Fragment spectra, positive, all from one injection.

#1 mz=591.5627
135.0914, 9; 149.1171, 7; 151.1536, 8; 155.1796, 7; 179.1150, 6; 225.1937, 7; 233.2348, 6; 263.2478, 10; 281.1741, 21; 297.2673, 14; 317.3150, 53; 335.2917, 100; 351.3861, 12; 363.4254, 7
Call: By mass alone: 155.1796 C11H23+, 149.1171 C7H17O3+, 135.0914 C8H11N2+. It comes off at 3917 s.

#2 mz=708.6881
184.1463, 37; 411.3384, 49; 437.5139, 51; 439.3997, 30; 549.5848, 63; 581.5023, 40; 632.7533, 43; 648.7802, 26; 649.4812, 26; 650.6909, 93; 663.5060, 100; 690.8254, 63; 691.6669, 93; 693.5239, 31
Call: Ion formula probably C45H90NO4+. It comes off at 3937 s.

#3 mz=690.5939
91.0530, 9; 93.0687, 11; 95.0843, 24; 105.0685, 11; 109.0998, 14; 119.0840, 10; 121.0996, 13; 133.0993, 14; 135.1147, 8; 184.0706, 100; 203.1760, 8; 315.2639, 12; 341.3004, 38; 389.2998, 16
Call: Likely inorganic or metal-containing ion. This scan alone may not settle the call. It comes off at 3799 s.

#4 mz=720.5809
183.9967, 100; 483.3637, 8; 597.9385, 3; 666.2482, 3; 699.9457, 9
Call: Ion formula probably C40H81NO7P+. The selected precursor is its M+2 isotope peak. It comes off at 3675 s.

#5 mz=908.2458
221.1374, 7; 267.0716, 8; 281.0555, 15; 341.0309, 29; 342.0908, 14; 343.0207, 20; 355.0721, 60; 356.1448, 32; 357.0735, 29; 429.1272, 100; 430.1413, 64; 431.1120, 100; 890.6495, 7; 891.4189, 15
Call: Likely siloxane background ion. This scan alone may not settle the call. It comes off at 3984 s.

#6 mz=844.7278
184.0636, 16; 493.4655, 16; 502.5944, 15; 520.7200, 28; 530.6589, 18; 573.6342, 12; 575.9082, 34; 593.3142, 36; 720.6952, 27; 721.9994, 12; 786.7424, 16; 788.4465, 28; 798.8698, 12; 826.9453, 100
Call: Ion formula probably C53H96NO6+. The selected precursor is its M+2 isotope peak. It comes off at 4126 s.

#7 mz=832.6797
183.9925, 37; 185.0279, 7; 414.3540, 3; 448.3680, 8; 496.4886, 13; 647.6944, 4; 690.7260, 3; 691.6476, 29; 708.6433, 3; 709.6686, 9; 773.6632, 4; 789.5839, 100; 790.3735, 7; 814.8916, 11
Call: Ion formula probably C47H95NO8P+. This scan alone may not settle the call. Much of the strong signal is not assigned to this ion. It comes off at 3855 s.

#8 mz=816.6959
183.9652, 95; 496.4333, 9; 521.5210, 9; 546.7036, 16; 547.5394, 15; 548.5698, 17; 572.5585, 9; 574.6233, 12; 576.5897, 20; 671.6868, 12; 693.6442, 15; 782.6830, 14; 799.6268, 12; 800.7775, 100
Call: Ion formula probably C46H95N3O6P+. This scan alone may not settle the call. It comes off at 4102 s.

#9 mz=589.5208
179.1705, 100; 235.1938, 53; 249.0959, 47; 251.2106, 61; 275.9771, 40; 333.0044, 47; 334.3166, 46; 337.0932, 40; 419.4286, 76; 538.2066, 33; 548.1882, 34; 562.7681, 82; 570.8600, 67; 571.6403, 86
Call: Ion formula probably C38H69O4+. This scan alone may not settle the call. It comes off at 3739 s.

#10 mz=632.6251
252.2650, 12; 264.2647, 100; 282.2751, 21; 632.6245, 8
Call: Ion formula probably C42H80NO2+. The selected precursor is its M+2 isotope peak. It comes off at 3750 s.

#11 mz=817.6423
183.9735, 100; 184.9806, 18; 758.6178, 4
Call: Ion formula probably C45H90N2O8P+. It comes off at 3791 s.

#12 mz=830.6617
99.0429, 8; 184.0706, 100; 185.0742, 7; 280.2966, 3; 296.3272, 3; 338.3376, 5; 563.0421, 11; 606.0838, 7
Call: Ion formula probably C47H93NO8P+. It comes off at 3612 s.

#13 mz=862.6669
389.3674, 34 C26H47NO+•; 474.4314, 100 C31H56NO2+; 478.4133, 5; 578.3835, 8; 626.9309, 4; 634.5424, 4; 679.6415, 4 C47H83O2+; 721.7999, 7; 802.7594, 9; 803.7266, 53; 804.7235, 9; 830.6143, 4; 844.7983, 27; 853.2798, 7
Call: Ion formula C51H93NO7P+; adduct and structure open. Class: Glycerophospholipids. This scan alone may not settle the call. It comes off at 3905 s.

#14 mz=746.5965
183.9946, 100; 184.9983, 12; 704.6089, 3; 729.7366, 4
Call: Ion formula probably C42H83NO7P+. The selected precursor is its M+2 isotope peak. It comes off at 3970 s.

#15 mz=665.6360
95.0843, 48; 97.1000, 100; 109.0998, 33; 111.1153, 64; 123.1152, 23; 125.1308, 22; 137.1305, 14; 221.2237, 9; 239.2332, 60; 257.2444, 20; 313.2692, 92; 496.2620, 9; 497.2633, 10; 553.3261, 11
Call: Likely inorganic or metal-containing ion. This scan alone may not settle the call. It comes off at 4079 s.

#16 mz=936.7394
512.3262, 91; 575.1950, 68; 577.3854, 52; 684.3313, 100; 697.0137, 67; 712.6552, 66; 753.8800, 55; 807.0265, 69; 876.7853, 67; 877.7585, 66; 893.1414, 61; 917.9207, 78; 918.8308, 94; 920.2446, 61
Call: Ion formula probably C55H103NO8P+. This scan alone may not settle the call. It comes off at 3904 s.

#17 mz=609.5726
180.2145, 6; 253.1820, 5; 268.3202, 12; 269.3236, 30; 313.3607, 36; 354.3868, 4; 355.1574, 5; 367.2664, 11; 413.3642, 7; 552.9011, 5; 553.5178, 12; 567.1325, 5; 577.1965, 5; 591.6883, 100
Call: Ion formula probably C39H75O4+. The selected precursor is its M+2 isotope peak. It comes off at 3916 s.

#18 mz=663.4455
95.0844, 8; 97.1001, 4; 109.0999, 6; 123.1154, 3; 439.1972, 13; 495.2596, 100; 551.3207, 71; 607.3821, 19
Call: Candidate ion formulas, none certain: C38H63O9+ 0.46. Losses from the precursor: C4H8 to 607.3821. It comes off at 4076 s.

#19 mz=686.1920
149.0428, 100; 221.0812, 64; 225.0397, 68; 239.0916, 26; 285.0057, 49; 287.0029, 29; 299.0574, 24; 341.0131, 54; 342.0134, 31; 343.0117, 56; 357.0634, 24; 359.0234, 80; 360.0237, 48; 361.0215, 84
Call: Likely siloxane background ion. It comes off at 3682 s.

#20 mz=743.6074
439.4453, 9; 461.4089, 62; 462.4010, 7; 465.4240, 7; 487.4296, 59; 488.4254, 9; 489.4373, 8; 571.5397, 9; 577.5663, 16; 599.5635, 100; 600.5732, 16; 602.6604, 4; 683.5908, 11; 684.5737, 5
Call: Candidate ion formulas, none certain: C42H84N2O6P+ 0.16. It comes off at 4059 s.

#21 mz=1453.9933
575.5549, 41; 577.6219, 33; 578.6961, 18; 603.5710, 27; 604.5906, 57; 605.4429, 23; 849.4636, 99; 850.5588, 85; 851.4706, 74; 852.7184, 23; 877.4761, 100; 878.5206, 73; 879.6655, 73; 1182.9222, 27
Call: Ion formula probably C79H146NaO17P2+. The selected precursor is its M+2 isotope peak. It comes off at 3980 s.

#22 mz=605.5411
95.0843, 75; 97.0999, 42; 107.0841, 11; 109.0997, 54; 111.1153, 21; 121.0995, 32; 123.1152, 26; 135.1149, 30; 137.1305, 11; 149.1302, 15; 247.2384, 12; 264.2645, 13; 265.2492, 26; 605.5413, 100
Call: Ion formula probably C39H71O4+. The selected precursor is its M+2 isotope peak. It comes off at 3604 s.

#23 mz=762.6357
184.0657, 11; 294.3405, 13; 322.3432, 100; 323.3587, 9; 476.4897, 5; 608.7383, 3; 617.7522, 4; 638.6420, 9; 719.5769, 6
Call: Ion formula C43H89NO7P+; adduct and structure open. This scan alone may not settle the call. It comes off at 3694 s.

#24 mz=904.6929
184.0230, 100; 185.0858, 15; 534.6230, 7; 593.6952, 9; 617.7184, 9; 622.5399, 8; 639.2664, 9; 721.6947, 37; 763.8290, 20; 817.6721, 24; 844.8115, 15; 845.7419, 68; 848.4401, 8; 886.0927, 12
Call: Ion formula probably C50H97NO10P+. The selected precursor is its M+2 isotope peak. It comes off at 3864 s.

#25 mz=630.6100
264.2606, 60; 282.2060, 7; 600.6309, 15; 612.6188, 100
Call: Likely inorganic or metal-containing ion. This scan alone may not settle the call. It comes off at 3826 s.

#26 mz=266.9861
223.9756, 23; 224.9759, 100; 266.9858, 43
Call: Likely inorganic or metal-containing ion. It comes off at 4068 s.

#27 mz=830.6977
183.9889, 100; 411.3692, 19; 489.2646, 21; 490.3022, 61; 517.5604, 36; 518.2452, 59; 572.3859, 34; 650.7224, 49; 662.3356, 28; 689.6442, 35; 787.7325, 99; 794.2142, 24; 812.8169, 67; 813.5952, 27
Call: Ion formula probably C48H97NO7P+. This scan alone may not settle the call. It comes off at 3814 s.

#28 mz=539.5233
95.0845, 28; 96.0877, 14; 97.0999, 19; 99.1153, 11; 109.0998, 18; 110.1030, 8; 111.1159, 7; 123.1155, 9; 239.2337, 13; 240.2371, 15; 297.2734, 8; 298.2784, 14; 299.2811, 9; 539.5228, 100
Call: By mass alone: 111.1159 C8H15+. It comes off at 3802 s.

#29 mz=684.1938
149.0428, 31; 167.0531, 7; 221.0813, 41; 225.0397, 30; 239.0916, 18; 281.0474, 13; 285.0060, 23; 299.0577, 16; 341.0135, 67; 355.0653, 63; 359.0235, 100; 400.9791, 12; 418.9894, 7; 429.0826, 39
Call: Likely siloxane background ion. It comes off at 3681 s.

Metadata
Sample origin: Homo sapiens
MS platform: LTQ Orbitrap Velos
This injection: method: lipidomics LC-MS/MS, positive mode, C18 column, LTQ Orbitrap Velos; strain: Calu-3; time: 48 h; material: cultured lung cells, lipid extract; extract: MPLEx chloroform/methanol, organic phase (lipids); treatment: mock infection
Dataset: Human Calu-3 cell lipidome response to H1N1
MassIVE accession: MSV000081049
